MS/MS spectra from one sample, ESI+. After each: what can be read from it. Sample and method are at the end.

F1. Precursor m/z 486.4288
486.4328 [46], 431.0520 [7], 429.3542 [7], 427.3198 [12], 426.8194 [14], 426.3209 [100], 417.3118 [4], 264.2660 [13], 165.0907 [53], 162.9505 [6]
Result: Best ion formula, uncertain: C32H56NO2+. Much of the strong signal is not assigned to this ion. RT = 7.7 min

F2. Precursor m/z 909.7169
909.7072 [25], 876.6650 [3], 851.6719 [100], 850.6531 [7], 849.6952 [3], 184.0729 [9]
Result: Best ion formula, uncertain: C55H98NaO8+. Another ion of the same compound would help confirm this. (p = 0.52). RT = 7.9 min

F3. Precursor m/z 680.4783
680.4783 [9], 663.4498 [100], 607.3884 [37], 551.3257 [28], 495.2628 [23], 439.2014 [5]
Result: Likely Tris(2,4-di-tert-butylphenyl)phosphate, CC(C)(C)c1ccc(OP(=O)(Oc2ccc(C(C)(C)C)cc2C(C)(C)C)Oc2ccc(C(C)(C)C)cc2C(C)(C)C)c(C(C)(C)C)c1 or a close isomer (C42H63O4P, [M+NH4]+). (p = 0.78). RT = 7.7 min.
Candidates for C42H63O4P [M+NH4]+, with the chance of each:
  Tris(2,4-di-tert-butylphenyl)phosphate, CC(C)(C)c1ccc(OP(=O)(Oc2ccc(C(C)(C)C)cc2C(C)(C)C)Oc2ccc(C(C)(C)C)cc2C(C)(C)C)c(C(C)(C)C)c1 0.39
  tris(3,5-ditert-butylphenyl) phosphate, CC(C)(C)c1cc(OP(=O)(Oc2cc(C(C)(C)C)cc(C(C)(C)C)c2)Oc2cc(C(C)(C)C)cc(C(C)(C)C)c2)cc(C(C)(C)C)c1 0.04
  something else 0.57
Peak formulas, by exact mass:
  439.2014 = C26H32O4P+
  495.2628 = C30H40O4P+
  551.3257 = C34H48O4P+
  607.3884 = C38H56O4P+ (C4H11N lost)
  663.4498 = C42H64O4P+ (NH3 lost)
  680.4783 = precursor

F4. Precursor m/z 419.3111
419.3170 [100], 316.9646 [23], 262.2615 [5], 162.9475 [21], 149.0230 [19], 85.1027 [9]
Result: Best ion formula, uncertain: C26H43O4+. This scan alone may not settle the call. RT = 7.6 min

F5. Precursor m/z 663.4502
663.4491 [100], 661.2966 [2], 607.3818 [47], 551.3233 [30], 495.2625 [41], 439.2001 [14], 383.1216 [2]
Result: Best ion formula, uncertain: C42H64O4P+. This scan alone may not settle the call. RT = 7.7 min

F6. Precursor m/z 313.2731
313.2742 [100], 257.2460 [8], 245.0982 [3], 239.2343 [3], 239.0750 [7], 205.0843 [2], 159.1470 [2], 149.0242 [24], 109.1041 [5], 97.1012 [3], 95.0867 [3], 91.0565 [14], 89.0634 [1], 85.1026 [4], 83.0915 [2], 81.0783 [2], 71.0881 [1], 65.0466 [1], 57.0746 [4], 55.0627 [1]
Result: Best ion formula, uncertain: C19H37O3+. This spectrum alone may not be enough to confirm it. RT = 8.0 min

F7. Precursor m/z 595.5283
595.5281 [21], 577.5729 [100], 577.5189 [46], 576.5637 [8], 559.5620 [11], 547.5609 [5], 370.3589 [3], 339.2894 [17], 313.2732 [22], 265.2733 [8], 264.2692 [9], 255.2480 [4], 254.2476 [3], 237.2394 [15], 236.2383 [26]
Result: Best ion formula, uncertain: C37H71O5+. Much of the strong signal is not assigned to this ion. RT = 8.0 min

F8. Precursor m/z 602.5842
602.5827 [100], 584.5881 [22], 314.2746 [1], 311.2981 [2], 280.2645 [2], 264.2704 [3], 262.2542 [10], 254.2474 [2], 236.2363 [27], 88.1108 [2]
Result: A weak lead: Cer 40:2;O2, C40H77NO3, [M+H-H2O]+. This scan alone may not settle the call. (p = 0.58). RT = 8.1 min.
Peak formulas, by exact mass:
  236.2363 = C16H30N+
  254.2474 = C16H32NO+
  262.2542 = C18H32N+
  264.2704 = C18H34N+
  280.2645 = C18H34NO+
  602.5827 = precursor

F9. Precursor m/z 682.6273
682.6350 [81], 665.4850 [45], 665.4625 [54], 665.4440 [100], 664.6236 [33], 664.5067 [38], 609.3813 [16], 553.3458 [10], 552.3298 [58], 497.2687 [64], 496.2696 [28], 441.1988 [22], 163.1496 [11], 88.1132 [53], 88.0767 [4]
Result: Best ion formula, uncertain: C42H84NO5+. This scan alone may not settle the call. Much of the strong signal is not assigned to this ion. RT = 8.1 min

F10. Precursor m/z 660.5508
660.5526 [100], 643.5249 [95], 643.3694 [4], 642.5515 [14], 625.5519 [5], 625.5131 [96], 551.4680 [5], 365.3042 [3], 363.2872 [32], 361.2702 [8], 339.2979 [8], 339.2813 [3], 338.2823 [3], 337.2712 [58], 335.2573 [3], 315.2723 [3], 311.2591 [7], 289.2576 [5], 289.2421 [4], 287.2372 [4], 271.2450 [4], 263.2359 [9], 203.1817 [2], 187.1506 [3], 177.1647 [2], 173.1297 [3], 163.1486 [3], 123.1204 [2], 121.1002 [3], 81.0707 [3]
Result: The ion is C41H74NO5+. This scan alone may not settle the call. RT = 7.5 min

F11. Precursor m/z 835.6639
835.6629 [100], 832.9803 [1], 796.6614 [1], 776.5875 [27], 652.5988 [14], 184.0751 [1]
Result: The ion is C47H93N2NaO6P+. RT = 7.7 min

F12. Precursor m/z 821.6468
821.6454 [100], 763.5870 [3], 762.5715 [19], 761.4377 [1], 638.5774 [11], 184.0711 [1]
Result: The ion is C46H91N2NaO6P+. RT = 7.6 min

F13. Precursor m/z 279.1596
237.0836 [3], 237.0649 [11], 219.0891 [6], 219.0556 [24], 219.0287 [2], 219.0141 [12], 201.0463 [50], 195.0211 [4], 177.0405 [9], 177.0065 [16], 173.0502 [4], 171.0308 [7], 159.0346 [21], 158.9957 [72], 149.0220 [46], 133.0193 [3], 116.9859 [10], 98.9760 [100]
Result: Reads as calcium adduct ion (CaC10H27N2O4+). (p = 0.73). RT = 7.6 min

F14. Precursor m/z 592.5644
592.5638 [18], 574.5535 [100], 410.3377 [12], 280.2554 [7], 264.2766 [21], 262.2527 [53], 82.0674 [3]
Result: A weak lead: Cer 38:2;O2, C38H73NO3, [M+H]+. (p = 0.57). RT = 7.6 min.
Peak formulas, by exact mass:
  262.2527 = C18H32N+
  574.5535 = C38H72NO2+ (H2O lost)
  592.5638 = precursor

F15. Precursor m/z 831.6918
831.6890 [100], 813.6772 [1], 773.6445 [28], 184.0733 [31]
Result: Likely formula C47H95N2O7P ([M+H]+, ion C47H96N2O7P+). This scan alone may not settle the call. (p = 0.73). RT = 7.5 min.
Peak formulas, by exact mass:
  184.0733 = C5H15NO4P+
  773.6445 = C45H90O7P+ (C2H6N2 lost)
  831.6890 = precursor

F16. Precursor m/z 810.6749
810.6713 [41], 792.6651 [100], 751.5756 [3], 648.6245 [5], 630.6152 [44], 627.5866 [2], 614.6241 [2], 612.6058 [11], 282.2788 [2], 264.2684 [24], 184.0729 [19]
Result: The ion is C48H92NO8+. RT = 8.0 min

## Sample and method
Species: Homo sapiens
Material: plasma
Time: visit 4
Clinical group: metabolic syndrome
Data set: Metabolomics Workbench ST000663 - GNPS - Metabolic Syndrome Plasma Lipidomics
